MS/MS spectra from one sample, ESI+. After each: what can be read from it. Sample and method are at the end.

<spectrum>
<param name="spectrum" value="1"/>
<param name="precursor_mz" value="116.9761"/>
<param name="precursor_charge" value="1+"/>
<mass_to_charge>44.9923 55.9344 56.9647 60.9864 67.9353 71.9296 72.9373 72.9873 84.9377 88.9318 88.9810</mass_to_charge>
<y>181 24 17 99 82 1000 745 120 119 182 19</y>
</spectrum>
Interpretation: Likely inorganic or metal-containing ion.

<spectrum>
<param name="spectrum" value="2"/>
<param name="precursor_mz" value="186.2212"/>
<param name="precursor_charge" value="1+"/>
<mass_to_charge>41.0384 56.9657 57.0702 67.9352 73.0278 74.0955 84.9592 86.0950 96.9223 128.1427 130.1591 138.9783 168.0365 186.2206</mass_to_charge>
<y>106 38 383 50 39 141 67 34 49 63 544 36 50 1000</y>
<ann>"C3H5+ loss of C9H23N" "" "C4H9+ loss of C8H19N" "" "" "C4H12N+ loss of C8H16" "" "" "" "C8H18N+ loss of C4H10" "C8H20N+ loss of C4H8" "" "" "C12H28N+ (precursor)"</ann>
</spectrum>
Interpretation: Ion formula probably C12H28N+. This spectrum alone may not be enough to confirm it.

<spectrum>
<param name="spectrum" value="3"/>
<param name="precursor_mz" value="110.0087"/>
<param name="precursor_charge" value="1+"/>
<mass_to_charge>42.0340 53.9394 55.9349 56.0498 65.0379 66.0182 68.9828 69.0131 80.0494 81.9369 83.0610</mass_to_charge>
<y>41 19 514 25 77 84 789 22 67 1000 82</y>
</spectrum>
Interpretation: Likely inorganic or metal-containing ion.

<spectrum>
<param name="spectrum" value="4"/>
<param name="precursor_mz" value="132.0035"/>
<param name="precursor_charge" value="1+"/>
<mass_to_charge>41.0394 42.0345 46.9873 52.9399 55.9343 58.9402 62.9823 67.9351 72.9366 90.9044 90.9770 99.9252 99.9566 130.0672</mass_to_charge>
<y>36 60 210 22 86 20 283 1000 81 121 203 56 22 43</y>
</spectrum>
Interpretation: Likely inorganic or metal-containing ion.

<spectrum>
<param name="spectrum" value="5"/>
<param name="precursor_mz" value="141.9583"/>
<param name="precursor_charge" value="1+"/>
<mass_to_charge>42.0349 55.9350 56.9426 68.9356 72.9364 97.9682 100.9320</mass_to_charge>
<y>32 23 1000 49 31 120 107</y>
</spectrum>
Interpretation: Likely inorganic or metal-containing ion.

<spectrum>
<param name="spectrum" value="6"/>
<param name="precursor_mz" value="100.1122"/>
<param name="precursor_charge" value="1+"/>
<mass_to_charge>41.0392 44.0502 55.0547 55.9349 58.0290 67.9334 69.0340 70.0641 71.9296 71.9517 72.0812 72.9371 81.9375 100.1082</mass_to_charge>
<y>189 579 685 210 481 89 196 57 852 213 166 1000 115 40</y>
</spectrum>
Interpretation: Ion C6H14N+, likely [M+H]+ of C6H13N; structure open. Some main peaks are unassigned, so the spectrum may be mixed.

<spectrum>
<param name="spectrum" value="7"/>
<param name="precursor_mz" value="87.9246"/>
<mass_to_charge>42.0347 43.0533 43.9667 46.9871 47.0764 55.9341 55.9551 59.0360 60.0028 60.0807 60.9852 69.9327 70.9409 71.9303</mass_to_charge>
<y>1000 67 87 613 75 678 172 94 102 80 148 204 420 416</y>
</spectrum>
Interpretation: Likely inorganic or metal-containing ion.

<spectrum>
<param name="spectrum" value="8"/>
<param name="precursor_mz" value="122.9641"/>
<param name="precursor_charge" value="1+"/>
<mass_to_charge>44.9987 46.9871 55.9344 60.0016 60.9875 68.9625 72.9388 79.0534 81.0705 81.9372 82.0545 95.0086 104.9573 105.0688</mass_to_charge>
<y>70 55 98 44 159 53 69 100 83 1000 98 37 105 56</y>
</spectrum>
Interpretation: Likely inorganic or metal-containing ion.

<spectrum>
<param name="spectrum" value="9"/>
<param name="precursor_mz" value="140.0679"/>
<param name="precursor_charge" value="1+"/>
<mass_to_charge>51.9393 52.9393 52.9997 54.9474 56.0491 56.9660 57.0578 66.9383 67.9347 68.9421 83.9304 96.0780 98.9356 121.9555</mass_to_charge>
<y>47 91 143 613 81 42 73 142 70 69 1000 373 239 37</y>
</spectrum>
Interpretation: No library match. Formula: undetermined. Neutral losses: CO2 to 96.0780. By mass alone: 56.0491 C3H6N+.

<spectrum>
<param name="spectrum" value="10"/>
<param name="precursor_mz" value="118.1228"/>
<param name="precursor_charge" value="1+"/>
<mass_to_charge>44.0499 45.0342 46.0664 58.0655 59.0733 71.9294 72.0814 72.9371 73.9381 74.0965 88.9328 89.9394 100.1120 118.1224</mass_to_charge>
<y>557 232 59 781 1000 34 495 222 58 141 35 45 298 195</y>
<ann>"C2H6N+ loss of C4H10O" "C2H5O+ loss of C4H11N" "" "C3H8N+ loss of C3H8O" "" "" "C4H10N+ loss of C2H6O" "" "" "C4H12N+ loss of C2H4O" "" "" "C6H14N+ loss of H2O" "C6H16NO+ (precursor)"</ann>
</spectrum>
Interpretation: [M+H]+ of C6H15NO, probably N,N-Diethylethanolamine, CCN(CC)CCO.
Candidates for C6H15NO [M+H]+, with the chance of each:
  N,N-Diethylethanolamine, CCN(CC)CCO: 0.80
  other: 0.20

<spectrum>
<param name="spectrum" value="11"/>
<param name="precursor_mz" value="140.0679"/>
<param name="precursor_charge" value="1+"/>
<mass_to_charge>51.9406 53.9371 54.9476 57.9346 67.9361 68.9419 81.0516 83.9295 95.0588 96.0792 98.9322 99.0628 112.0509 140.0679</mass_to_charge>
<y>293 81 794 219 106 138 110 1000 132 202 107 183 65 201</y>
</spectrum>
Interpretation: Likely inorganic or metal-containing ion.

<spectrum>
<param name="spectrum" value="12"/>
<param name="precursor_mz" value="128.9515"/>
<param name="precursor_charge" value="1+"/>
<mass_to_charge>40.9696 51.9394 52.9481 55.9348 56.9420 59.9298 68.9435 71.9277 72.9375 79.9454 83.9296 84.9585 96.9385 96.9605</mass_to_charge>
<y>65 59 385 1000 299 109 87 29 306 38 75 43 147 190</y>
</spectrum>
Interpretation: Likely inorganic or metal-containing ion.

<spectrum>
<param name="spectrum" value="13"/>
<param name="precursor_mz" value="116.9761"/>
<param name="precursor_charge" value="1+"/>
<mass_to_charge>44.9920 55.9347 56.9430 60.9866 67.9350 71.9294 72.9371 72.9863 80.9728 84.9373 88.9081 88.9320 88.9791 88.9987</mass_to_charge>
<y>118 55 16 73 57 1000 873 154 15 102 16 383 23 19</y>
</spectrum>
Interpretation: Likely inorganic or metal-containing ion.

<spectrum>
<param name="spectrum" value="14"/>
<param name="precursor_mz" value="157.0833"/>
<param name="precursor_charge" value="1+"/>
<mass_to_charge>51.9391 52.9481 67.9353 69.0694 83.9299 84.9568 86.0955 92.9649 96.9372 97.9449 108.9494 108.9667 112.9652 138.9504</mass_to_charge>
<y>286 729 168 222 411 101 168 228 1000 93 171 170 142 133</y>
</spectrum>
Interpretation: Likely inorganic or metal-containing ion.

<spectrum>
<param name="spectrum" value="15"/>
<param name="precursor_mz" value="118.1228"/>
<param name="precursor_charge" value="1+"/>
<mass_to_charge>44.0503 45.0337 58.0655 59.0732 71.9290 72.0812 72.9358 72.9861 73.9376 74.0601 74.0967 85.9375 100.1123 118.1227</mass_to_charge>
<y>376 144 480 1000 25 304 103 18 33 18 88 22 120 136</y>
<ann>"C2H6N+ loss of C4H10O" "C2H5O+ loss of C4H11N" "C3H8N+ loss of C3H8O" "" "" "C4H10N+ loss of C2H6O" "" "" "" "" "C4H12N+ loss of C2H4O" "" "C6H14N+ loss of H2O" "C6H16NO+ (precursor)"</ann>
</spectrum>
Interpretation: [M+H]+ of C6H15NO, probably N,N-Diethylethanolamine, CCN(CC)CCO.
Candidates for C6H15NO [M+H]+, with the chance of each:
  N,N-Diethylethanolamine, CCN(CC)CCO: 0.80
  other: 0.20

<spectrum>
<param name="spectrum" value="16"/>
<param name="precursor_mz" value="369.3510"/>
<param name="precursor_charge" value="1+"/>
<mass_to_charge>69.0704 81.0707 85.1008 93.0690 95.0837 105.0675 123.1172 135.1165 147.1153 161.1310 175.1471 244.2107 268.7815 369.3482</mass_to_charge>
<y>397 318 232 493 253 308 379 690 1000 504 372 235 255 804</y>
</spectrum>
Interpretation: Ion formula C27H45+; adduct and structure open.

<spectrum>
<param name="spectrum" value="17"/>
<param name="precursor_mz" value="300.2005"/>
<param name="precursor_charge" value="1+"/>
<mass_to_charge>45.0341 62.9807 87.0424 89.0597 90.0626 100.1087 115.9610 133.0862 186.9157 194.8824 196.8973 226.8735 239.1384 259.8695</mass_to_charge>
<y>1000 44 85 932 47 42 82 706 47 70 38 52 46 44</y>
<ann>"C2H5O+" "" "" "C4H9O2+" "" "" "" "C6H13O3+ loss of C6H17NO4" "" "" "" "" "" ""</ann>
</spectrum>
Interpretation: [M+NH4]+ of C12H26O7, probably Hexaethylene glycol, OCCOCCOCCOCCOCCOCCO.
Candidates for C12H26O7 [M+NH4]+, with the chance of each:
  Hexaethylene glycol, OCCOCCOCCOCCOCCOCCO: 0.89
  other: 0.11

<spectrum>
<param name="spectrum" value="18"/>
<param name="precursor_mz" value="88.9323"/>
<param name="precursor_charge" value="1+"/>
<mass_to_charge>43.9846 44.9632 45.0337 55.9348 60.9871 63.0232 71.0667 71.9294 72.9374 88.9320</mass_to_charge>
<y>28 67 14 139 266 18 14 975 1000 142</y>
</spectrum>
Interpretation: Likely inorganic or metal-containing ion.

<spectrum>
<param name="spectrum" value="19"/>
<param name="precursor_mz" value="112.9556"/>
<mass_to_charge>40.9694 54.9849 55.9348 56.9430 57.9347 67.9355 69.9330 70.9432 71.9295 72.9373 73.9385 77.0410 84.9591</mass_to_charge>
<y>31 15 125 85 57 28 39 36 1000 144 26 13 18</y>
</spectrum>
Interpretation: Likely inorganic or metal-containing ion.

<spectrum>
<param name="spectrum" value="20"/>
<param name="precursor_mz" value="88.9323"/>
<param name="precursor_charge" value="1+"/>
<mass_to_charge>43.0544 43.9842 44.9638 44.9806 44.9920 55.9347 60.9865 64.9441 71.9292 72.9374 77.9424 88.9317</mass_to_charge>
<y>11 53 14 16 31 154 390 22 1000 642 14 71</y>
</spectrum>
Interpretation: Likely inorganic or metal-containing ion.

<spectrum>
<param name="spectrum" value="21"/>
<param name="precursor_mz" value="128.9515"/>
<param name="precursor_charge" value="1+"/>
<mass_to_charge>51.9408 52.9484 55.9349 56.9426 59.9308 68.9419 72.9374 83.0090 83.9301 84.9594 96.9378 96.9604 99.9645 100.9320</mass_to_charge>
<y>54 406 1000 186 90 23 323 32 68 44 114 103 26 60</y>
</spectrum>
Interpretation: Likely inorganic or metal-containing ion.

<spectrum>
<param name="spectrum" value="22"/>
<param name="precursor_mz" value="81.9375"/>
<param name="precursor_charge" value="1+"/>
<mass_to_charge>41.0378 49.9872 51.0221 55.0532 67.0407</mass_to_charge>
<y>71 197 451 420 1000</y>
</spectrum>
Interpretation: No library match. Formula: undetermined.

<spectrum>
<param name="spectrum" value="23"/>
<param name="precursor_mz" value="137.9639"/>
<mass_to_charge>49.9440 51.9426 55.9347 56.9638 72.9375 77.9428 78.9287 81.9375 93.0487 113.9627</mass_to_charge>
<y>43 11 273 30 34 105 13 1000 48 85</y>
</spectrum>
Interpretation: Likely inorganic or metal-containing ion.

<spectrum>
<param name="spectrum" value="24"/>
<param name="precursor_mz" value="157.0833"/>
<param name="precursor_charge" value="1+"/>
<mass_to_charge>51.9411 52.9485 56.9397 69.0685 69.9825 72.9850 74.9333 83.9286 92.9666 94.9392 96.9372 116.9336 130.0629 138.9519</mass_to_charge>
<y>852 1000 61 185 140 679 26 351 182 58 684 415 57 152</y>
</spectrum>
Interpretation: Likely inorganic or metal-containing ion.

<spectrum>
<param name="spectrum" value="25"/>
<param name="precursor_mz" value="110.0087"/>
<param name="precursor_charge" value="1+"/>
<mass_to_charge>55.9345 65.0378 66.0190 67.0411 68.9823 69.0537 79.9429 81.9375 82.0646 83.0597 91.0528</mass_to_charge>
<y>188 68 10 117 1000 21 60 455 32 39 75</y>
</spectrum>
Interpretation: Likely inorganic or metal-containing ion.

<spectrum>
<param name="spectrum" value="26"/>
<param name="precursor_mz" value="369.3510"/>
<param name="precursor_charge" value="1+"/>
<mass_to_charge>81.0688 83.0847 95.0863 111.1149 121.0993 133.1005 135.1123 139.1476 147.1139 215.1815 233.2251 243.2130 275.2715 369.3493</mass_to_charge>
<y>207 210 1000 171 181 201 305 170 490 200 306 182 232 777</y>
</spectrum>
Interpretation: Ion formula C27H45+; adduct and structure open.

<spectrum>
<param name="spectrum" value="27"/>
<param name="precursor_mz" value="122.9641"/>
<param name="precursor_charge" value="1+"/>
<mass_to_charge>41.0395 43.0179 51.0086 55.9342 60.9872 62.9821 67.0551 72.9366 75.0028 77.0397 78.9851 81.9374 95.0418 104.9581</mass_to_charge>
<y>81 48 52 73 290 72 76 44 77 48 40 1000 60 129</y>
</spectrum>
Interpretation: Likely inorganic or metal-containing ion.

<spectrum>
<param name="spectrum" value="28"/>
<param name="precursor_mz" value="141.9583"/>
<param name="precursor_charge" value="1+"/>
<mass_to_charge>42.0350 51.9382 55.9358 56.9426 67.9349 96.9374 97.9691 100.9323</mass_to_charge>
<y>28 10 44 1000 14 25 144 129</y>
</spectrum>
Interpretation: Likely inorganic or metal-containing ion.

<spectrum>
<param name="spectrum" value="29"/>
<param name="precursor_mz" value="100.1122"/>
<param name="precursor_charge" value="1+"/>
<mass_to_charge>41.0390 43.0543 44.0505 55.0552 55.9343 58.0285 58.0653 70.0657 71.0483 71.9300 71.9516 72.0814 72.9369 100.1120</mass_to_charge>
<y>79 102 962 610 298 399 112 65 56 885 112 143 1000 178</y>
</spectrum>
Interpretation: Ion C6H14N+, likely [M+H]+ of C6H13N; structure open.

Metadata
Species: Homo sapiens
Instrument: 6545 Q-TOF LC/MS
Title: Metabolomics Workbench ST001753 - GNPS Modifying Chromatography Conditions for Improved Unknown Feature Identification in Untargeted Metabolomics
Tags: GNPS
Repository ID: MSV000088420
